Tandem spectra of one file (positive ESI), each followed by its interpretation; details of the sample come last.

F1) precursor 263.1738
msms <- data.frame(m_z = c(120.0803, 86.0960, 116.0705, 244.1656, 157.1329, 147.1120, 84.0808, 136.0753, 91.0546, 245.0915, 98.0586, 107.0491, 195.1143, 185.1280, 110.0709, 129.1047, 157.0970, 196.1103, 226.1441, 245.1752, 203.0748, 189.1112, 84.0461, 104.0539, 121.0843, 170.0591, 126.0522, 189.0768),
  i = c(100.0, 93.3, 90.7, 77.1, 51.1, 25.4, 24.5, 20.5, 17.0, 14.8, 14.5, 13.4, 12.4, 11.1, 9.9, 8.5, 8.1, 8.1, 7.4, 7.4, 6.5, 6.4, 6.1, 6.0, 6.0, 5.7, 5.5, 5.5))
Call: Ion formula probably C15H23N2O2+. This scan alone may not settle the call. Retention time: 107 s.
Assigned peaks: 196.1103 C14H14N+ loss of CH9NO2 | 195.1143 C10H15N2O2+ loss of C5H8 | 185.1280 C9H17N2O2+ loss of C6H6 | 157.1329 C8H17N2O+ | 157.0970 C7H13N2O2+ | 147.1120 C6H15N2O2+ | 136.0753 C8H10NO+ | 120.0803 C8H10N+ | 116.0705 C5H10NO2+ | 107.0491 C7H7O+ | 98.0586 C5H8NO+ | 91.0546 C7H7+ | 86.0960 C5H12N+ | 84.0808 C5H10N+

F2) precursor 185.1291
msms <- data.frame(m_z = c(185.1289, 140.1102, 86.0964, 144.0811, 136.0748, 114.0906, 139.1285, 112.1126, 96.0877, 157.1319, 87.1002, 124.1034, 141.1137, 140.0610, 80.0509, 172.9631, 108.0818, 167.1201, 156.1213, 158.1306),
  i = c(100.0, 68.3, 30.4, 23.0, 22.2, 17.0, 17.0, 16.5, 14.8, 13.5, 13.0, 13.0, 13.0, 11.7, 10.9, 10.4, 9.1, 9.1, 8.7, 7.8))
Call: C9H17N2O2+; most likely C9H16N2O2 as [M+H]+. No structure assigned. Retention time: 102 s.

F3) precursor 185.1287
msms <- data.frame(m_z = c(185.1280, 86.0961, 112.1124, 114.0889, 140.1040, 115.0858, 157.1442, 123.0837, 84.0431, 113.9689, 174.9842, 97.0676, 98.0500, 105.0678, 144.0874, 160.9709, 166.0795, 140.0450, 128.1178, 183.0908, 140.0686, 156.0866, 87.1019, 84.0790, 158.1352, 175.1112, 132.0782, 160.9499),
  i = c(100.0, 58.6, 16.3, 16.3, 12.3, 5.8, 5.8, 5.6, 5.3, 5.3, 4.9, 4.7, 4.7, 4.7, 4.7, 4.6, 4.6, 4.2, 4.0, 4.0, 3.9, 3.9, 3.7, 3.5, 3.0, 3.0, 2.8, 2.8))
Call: C9H17N2O2+; most likely C9H16N2O2 as [M+H]+. No structure assigned. Retention time: 103 s.
Assigned peaks: 185.1280 C9H17N2O2+ precursor | 115.0858 C5H11N2O+ loss of C4H6O | 112.1124 C7H14N+ loss of C2H3NO2 | 86.0961 C5H12N+ loss of C4H5NO2 | 84.0790 C5H10N+ | 84.0431 C4H6NO+
Structure candidates for C9H16N2O2 [M+H]+, most likely first: 3-methyl-6-(2-methylpropyl)piperazine-2,5-dione, CC(C)CC1NC(=O)C(C)NC1=O 7% | 3-[(2S)-Butan-2-yl]-6-methylpiperazine-2,5-dione, CCC(C)C1NC(=O)C(C)NC1=O 5% | none of these 88%

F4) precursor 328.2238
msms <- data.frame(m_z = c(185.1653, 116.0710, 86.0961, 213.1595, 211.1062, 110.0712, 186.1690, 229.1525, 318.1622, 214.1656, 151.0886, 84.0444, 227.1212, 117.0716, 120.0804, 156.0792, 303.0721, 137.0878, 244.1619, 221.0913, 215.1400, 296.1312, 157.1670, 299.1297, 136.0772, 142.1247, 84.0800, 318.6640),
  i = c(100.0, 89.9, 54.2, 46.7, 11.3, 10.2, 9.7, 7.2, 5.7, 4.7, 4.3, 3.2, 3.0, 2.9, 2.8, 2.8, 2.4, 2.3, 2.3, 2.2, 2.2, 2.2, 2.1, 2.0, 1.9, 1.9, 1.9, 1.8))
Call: Tentatively Ile-Val-Pro, CCC(C)C(N)C(=O)NC(C(=O)N1CCCC1C(=O)O)C(C)C or a related isomer (C16H29N3O4, [M+H]+). Retention time: 105 s.
Assigned peaks: 229.1525 C11H21N2O3+ loss of C5H9NO | 213.1595 C11H21N2O2+ | 211.1062 C10H15N2O3+ | 185.1653 C10H21N2O+ | 116.0710 C5H10NO2+ | 110.0712 C5H8N3+ | 86.0961 C5H12N+
Structure candidates for C16H29N3O4 [M+H]+, most likely first: Val-Leu-Pro, CC(C)CC(NC(=O)C(N)C(C)C)C(=O)N1CCCC1C(=O)O 29% | Val-Ile-Pro, CCC(C)C(NC(=O)C(N)C(C)C)C(=O)N1CCCC1C(=O)O 14% | Ile-Val-Pro, CCC(C)C(N)C(=O)NC(C(=O)N1CCCC1C(=O)O)C(C)C 6% | Leu-Val-Pro, CC(C)CC(N)C(=O)NC(C(=O)N1CCCC1C(=O)O)C(C)C 5% | none of these 46%

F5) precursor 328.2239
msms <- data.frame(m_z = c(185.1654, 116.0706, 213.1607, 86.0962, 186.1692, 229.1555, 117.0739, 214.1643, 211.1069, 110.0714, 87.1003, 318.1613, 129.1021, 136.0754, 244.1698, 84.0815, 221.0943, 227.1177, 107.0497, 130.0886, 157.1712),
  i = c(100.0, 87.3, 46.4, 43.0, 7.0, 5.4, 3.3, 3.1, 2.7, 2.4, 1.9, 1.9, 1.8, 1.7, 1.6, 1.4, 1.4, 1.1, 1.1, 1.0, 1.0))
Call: Tentatively Ile-Val-Pro, CCC(C)C(N)C(=O)NC(C(=O)N1CCCC1C(=O)O)C(C)C or a related isomer (C16H29N3O4, [M+H]+). Retention time: 107 s.
Assigned peaks: 229.1555 C11H21N2O3+ loss of C5H9NO | 213.1607 C11H21N2O2+ | 185.1654 C10H21N2O+ | 116.0706 C5H10NO2+ | 86.0962 C5H12N+
Structure candidates for C16H29N3O4 [M+H]+, most likely first: Val-Leu-Pro, CC(C)CC(NC(=O)C(N)C(C)C)C(=O)N1CCCC1C(=O)O 29% | Val-Ile-Pro, CCC(C)C(NC(=O)C(N)C(C)C)C(=O)N1CCCC1C(=O)O 14% | Ile-Val-Pro, CCC(C)C(N)C(=O)NC(C(=O)N1CCCC1C(=O)O)C(C)C 6% | Leu-Val-Pro, CC(C)CC(N)C(=O)NC(C(=O)N1CCCC1C(=O)O)C(C)C 5% | none of these 46%

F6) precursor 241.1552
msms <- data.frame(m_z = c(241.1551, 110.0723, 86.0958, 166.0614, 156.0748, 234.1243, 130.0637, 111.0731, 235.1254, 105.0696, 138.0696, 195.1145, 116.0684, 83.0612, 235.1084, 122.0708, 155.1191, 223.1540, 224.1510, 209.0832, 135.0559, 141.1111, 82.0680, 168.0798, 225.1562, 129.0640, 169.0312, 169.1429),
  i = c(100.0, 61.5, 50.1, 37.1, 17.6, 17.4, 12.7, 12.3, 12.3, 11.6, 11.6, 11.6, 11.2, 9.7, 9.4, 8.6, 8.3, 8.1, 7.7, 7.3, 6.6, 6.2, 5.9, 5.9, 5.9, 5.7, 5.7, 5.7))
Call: Composition C12H21N2O3+; not identified further. This scan alone may not settle the call. Retention time: 104 s.
Assigned peaks: 241.1551 C12H21N2O3+ precursor | 195.1145 C10H15N2O2+ loss of C2H6O | 155.1191 C8H15N2O+ loss of C4H6O2 | 130.0637 C9H8N+ | 105.0696 C8H9+ | 86.0958 C5H12N+ | 83.0612 C4H7N2+

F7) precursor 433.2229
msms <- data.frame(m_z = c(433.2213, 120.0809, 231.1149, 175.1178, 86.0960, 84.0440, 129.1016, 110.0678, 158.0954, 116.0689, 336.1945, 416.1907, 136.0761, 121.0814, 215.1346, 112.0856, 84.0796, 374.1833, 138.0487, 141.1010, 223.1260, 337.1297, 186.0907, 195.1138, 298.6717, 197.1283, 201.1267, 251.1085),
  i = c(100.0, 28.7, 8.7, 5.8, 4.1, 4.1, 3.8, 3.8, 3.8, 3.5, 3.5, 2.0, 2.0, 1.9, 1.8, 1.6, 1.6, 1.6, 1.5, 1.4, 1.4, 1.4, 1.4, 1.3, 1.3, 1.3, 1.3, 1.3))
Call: Ion formula probably C20H29N6O5+. This scan alone may not settle the call. Retention time: 102 s.
Assigned peaks: 433.2213 C20H29N6O5+ precursor | 416.1907 C20H26N5O5+ loss of NH3 | 374.1833 C18H24N5O4+ loss of C2H5NO | 337.1297 C18H17N4O3+ loss of C2H12N2O2 | 336.1945 C17H26N3O4+ loss of C3H3N3O | 201.1267 C14H17O+ | 197.1283 C10H17N2O2+ | 195.1138 C10H15N2O2+ | 186.0907 C12H12NO+ | 175.1178 C6H15N4O2+ | 158.0954 C11H12N+ | 141.1010 C7H13N2O+ | 136.0761 C8H10NO+ | 129.1016 C6H13N2O+ | 120.0809 C8H10N+ | 112.0856 C5H10N3+ | 86.0960 C5H12N+ | 84.0796 C5H10N+ | 84.0440 C4H6NO+
Structure candidates for C20H28N6O5 [M+H]+, most likely first: PyroGlu-Phe-Arg, NC(N)=NCCCC(NC(=O)C(Cc1ccccc1)NC(=O)C1CCC(=O)N1)C(=O)O 24% | none of these 76%

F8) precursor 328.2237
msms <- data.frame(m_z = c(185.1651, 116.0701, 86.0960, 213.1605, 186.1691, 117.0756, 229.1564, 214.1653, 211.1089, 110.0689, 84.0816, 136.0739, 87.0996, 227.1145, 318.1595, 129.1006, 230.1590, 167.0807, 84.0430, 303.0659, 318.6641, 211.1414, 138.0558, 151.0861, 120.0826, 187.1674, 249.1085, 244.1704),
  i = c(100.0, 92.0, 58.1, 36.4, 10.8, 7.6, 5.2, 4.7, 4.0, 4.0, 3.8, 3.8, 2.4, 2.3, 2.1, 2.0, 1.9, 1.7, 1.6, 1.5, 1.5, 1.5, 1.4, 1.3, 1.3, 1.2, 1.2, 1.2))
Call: Tentatively Ile-Val-Pro, CCC(C)C(N)C(=O)NC(C(=O)N1CCCC1C(=O)O)C(C)C or a related isomer (C16H29N3O4, [M+H]+). Class: Carboxylic acids and derivatives. Retention time: 106 s.
Assigned peaks: 213.1605 C11H21N2O2+ | 211.1089 C10H15N2O3+ | 185.1651 C10H21N2O+ | 116.0701 C5H10NO2+ | 86.0960 C5H12N+
Structure candidates for C16H29N3O4 [M+H]+, most likely first: Val-Leu-Pro, CC(C)CC(NC(=O)C(N)C(C)C)C(=O)N1CCCC1C(=O)O 29% | Val-Ile-Pro, CCC(C)C(NC(=O)C(N)C(C)C)C(=O)N1CCCC1C(=O)O 14% | Ile-Val-Pro, CCC(C)C(N)C(=O)NC(C(=O)N1CCCC1C(=O)O)C(C)C 6% | Leu-Val-Pro, CC(C)CC(N)C(=O)NC(C(=O)N1CCCC1C(=O)O)C(C)C 5% | none of these 46%

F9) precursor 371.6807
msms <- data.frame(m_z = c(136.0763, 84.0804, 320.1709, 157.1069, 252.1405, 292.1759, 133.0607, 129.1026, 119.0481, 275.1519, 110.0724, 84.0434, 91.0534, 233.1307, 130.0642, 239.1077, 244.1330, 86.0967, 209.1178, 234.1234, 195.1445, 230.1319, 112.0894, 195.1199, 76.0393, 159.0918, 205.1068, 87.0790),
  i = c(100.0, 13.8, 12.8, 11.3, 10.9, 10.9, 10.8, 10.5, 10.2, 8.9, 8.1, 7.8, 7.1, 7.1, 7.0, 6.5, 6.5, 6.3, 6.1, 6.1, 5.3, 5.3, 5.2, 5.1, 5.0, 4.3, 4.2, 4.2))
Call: Small ions: 86.0967 C5H12N+, 84.0804 C5H10N+. No formula scored well. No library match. Retention time: 108 s.

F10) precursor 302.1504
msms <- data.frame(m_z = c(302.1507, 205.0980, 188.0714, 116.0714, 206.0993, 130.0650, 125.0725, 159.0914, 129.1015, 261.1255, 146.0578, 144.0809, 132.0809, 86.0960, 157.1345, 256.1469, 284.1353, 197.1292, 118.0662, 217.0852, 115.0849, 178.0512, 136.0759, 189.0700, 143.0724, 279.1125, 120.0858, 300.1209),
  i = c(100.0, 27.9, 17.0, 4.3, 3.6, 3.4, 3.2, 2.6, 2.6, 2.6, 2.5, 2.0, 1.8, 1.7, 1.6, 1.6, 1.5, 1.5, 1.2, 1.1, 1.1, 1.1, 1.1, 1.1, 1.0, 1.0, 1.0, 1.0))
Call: Tentatively prolyltryptophan, O=C(O)C(Cc1c[nH]c2ccccc12)NC(=O)C1CCCN1 or a related isomer (C16H19N3O3, [M+H]+). Retention time: 102 s.
Assigned peaks: 302.1507 C16H20N3O3+ precursor | 261.1255 C14H17N2O3+ loss of C2H3N | 217.0852 C13H13O3+ loss of C3H7N3 | 205.0980 C11H13N2O2+ loss of C5H7NO | 197.1292 C10H17N2O2+ | 188.0714 C11H10NO2+ | 159.0914 C10H11N2+ | 144.0809 C10H10N+ | 132.0809 C9H10N+ | 130.0650 C9H8N+ | 129.1015 C6H13N2O+ | 125.0725 C6H9N2O+ | 118.0662 C8H8N+ | 116.0714 C5H10NO2+ | 115.0849 C5H11N2O+ | 86.0960 C5H12N+
Structure candidates for C16H19N3O3 [M+H]+, most likely first: prolyltryptophan, O=C(O)C(Cc1c[nH]c2ccccc12)NC(=O)C1CCCN1 65% | none of these 35%

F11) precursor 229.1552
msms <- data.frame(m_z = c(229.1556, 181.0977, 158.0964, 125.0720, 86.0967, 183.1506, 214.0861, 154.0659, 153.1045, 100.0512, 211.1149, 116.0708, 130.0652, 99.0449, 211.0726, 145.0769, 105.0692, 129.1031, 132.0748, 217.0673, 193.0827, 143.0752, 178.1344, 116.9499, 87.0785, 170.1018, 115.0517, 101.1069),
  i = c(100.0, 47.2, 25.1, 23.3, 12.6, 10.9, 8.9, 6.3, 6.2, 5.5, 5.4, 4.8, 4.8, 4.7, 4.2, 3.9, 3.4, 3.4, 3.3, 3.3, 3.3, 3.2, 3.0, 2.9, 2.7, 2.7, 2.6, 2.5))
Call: Ion formula probably C11H21N2O3+. Retention time: 107 s.
Assigned peaks: 229.1556 C11H21N2O3+ precursor | 183.1506 C10H19N2O+ loss of CH2O2 | 181.0977 C9H13N2O2+ loss of C2H8O | 158.0964 C11H12N+ loss of H9NO3 | 145.0769 C9H9N2+ loss of C2H12O3 | 130.0652 C9H8N+ loss of C2H13NO3 | 129.1031 C6H13N2O+ | 125.0720 C6H9N2O+ | 116.0708 C5H10NO2+ | 115.0517 C4H7N2O2+ | 105.0692 C8H9+ | 101.1069 C5H13N2+ | 99.0449 C5H7O2+ | 86.0967 C5H12N+

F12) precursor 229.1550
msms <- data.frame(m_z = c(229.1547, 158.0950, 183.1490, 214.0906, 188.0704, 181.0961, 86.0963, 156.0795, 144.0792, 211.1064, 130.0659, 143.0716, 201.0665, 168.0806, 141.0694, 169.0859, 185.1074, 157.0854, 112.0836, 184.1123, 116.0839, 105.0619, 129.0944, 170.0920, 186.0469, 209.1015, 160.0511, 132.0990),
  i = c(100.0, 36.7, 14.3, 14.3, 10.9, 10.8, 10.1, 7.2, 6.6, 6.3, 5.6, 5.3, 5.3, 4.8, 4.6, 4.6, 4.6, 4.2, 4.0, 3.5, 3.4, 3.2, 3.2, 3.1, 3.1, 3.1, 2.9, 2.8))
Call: C11H21N2O3+; most likely C11H20N2O3 as [M+H]+. No structure assigned. This scan alone may not settle the call. Retention time: 106 s.
Assigned peaks: 229.1547 C11H21N2O3+ precursor | 183.1490 C10H19N2O+ loss of CH2O2 | 181.0961 C9H13N2O2+ loss of C2H8O | 169.0859 C9H13O3+ loss of C2H8N2 | 158.0950 C11H12N+ loss of H9NO3 | 157.0854 C8H13O3+ loss of C3H8N2 | 144.0792 C10H10N+ loss of CH11NO3 | 143.0716 C7H11O3+ loss of C4H10N2 | 130.0659 C9H8N+ loss of C2H13NO3 | 86.0963 C5H12N+

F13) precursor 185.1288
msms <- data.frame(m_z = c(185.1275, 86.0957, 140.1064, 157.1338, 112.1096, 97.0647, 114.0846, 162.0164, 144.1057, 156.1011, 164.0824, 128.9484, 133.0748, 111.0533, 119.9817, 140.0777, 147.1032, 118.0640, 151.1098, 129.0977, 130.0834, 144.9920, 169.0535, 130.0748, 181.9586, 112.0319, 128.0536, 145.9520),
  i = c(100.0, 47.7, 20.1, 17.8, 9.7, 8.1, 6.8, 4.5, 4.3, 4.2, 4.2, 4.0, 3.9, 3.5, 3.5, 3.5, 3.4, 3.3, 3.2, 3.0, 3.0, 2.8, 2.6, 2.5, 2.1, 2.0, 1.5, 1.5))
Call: C9H17N2O2+; most likely C9H16N2O2 as [M+H]+. No structure assigned. Class: Carboxylic acids and derivatives. Retention time: 104 s.
Assigned peaks: 185.1275 C9H17N2O2+ precursor | 157.1338 C8H17N2O+ loss of CO | 156.1011 C8H14NO2+ loss of CH3N | 140.1064 C8H14NO+ loss of CH3NO | 133.0748 C8H9N2+ loss of CH8O2 | 118.0640 C8H8N+ loss of CH9NO2 | 97.0647 C6H9O+ loss of C3H8N2O | 86.0957 C5H12N+ loss of C4H5NO2
Structure candidates for C9H16N2O2 [M+H]+, most likely first: 3-methyl-6-(2-methylpropyl)piperazine-2,5-dione, CC(C)CC1NC(=O)C(C)NC1=O 21% | 3-[(2S)-Butan-2-yl]-6-methylpiperazine-2,5-dione, CCC(C)C1NC(=O)C(C)NC1=O 6% | none of these 73%

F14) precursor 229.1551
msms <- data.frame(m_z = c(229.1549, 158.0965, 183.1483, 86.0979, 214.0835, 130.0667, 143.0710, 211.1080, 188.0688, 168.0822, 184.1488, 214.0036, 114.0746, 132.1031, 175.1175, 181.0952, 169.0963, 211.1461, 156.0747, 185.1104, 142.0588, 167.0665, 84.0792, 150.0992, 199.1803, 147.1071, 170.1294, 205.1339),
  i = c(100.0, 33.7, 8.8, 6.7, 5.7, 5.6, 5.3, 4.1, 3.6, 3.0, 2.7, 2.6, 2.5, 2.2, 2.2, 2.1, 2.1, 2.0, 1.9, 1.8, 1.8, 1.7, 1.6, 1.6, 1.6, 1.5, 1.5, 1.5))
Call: C11H21N2O3+; most likely C11H20N2O3 as [M+H]+. No structure assigned. This scan alone may not settle the call. Retention time: 104 s.
Assigned peaks: 229.1549 C11H21N2O3+ precursor | 211.1461 C11H19N2O2+ loss of H2O | 183.1483 C10H19N2O+ loss of CH2O2 | 181.0952 C9H13N2O2+ loss of C2H8O | 169.0963 C8H13N2O2+ loss of C3H8O | 158.0965 C11H12N+ loss of H9NO3 | 143.0710 C7H11O3+ loss of C4H10N2 | 132.1031 C6H14NO2+ loss of C5H7NO | 86.0979 C5H12N+ | 84.0792 C5H10N+

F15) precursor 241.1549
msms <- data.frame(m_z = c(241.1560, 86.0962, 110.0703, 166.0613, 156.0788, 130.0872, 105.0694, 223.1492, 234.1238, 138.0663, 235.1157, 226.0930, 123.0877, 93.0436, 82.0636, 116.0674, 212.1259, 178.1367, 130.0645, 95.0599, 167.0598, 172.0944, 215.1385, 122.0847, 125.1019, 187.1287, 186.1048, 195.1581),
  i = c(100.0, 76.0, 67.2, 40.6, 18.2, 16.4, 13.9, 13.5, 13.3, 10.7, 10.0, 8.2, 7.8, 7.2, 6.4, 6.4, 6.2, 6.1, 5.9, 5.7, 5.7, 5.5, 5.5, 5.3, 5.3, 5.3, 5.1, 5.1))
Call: Ion formula probably C12H21N2O3+. This scan alone may not settle the call. Retention time: 102 s.
Assigned peaks: 241.1560 C12H21N2O3+ precursor | 215.1385 C10H19N2O3+ loss of C2H2 | 212.1259 C11H18NO3+ loss of CH3N | 130.0872 C6H12NO2+ | 130.0645 C9H8N+ | 105.0694 C8H9+ | 95.0599 C5H7N2+ | 93.0436 C5H5N2+ | 86.0962 C5H12N+ | 82.0636 C5H8N+

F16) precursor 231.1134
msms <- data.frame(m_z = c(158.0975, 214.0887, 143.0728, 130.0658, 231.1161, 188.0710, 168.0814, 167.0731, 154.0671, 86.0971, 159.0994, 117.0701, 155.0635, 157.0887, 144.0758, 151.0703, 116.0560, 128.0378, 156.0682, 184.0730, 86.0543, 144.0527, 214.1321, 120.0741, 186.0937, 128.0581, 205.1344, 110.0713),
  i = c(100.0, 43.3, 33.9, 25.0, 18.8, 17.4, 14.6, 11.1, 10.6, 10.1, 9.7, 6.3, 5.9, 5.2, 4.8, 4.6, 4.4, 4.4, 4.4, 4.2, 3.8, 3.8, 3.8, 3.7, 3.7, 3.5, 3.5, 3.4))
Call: [M+H]+ of C13H14N2O2, probably Tetrahydroharman-3-carboxylic acid, CC1NC(C(=O)O)Cc2c1[nH]c1ccccc21. Retention time: 101 s.
Assigned peaks: 188.0710 C11H10NO2+ loss of C2H5N | 168.0814 C12H10N+ loss of CH5NO2 | 158.0975 C11H12N+ loss of C2H3NO2 | 130.0658 C9H8N+ indolylmethyl (quinolinium) | 117.0701 C9H9+
Structure candidates for C13H14N2O2 [M+H]+, most likely first: Tetrahydroharman-3-carboxylic acid, CC1NC(C(=O)O)Cc2c1[nH]c1ccccc21 79% | none of these 21%

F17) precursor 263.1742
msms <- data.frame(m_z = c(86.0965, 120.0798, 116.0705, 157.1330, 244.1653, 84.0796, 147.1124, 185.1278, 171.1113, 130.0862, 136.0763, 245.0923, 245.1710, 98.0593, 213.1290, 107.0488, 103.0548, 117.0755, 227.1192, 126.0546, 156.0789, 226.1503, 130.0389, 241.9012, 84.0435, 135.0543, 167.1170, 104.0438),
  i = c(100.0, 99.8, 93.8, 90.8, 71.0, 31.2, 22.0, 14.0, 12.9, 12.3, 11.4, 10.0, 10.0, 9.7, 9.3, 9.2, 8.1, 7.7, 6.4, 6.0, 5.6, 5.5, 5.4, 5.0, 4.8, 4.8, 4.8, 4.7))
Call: Ion formula probably C15H23N2O2+. This scan alone may not settle the call. Retention time: 108 s.
Assigned peaks: 185.1278 C9H17N2O2+ loss of C6H6 | 171.1113 C8H15N2O2+ loss of C7H8 | 167.1170 C9H15N2O+ loss of C6H8O | 157.1330 C8H17N2O+ | 147.1124 C6H15N2O2+ | 136.0763 C8H10NO+ | 135.0543 C7H7N2O+ | 130.0862 C6H12NO2+ | 126.0546 C6H8NO2+ | 120.0798 C8H10N+ | 116.0705 C5H10NO2+ | 107.0488 C7H7O+ | 103.0548 C8H7+ | 98.0593 C5H8NO+ | 86.0965 C5H12N+ | 84.0796 C5H10N+ | 84.0435 C4H6NO+

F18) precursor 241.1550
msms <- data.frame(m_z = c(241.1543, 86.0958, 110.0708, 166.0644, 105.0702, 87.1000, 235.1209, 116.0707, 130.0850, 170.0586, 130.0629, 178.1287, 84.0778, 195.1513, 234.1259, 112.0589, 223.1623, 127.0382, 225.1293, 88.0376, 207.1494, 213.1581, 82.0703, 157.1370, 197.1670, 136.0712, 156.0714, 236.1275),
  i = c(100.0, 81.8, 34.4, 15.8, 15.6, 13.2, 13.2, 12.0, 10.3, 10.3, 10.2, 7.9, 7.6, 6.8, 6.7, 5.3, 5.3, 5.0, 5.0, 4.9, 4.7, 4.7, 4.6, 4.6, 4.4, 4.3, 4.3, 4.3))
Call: C12H21N2O3+; most likely C12H20N2O3 as [M+H]+. No structure assigned. Retention time: 103 s.
Assigned peaks: 241.1543 C12H21N2O3+ precursor | 213.1581 C11H21N2O2+ loss of CO | 130.0850 C6H12NO2+ | 127.0382 C6H7O3+ | 116.0707 C5H10NO2+ | 105.0702 C8H9+ | 88.0376 C3H6NO2+ | 86.0958 C5H12N+

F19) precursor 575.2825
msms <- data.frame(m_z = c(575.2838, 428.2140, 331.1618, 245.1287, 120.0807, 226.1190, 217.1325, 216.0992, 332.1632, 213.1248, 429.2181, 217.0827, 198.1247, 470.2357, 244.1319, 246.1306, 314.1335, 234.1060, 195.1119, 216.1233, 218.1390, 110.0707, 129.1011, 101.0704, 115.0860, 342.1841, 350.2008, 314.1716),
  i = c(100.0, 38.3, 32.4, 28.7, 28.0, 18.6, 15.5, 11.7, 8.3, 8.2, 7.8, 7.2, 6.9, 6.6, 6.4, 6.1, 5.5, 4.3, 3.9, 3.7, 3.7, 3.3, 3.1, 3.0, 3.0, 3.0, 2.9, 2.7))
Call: Likely NC(=O)CCC(NC(=O)C1CCCN1C(=O)C1CCCN1C(=O)C(N)Cc1ccccc1)C(=O)NC(CO)C(=O)O or a close isomer (C27H38N6O8, [M+H]+). Retention time: 108 s.
Assigned peaks: 575.2838 C27H39N6O8+ precursor | 245.1287 C14H17N2O2+ | 244.1319 C15H18NO2+ | 226.1190 C10H16N3O3+ | 217.1325 C13H17N2O+ | 213.1248 C10H17N2O3+ | 198.1247 C9H16N3O2+ | 195.1119 C10H15N2O2+ | 129.1011 C6H13N2O+ | 120.0807 C8H10N+ | 115.0860 C5H11N2O+ | 110.0707 C5H8N3+ | 101.0704 C4H9N2O+
Structure candidates for C27H38N6O8 [M+H]+, most likely first: NC(=O)CCC(NC(=O)C1CCCN1C(=O)C1CCCN1C(=O)C(N)Cc1ccccc1)C(=O)NC(CO)C(=O)O 75% | none of these 25%

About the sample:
Species named by the depositors: Escherichia coli
Mass spectrometer: maXis 4G
Study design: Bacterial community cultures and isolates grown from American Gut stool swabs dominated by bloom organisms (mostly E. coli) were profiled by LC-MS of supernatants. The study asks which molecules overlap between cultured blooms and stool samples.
Extract: solid-phase extraction, methanol eluate
Medium: tryptic soy broth
Material: culture supernatant
Dataset: AMG Bloom Attack
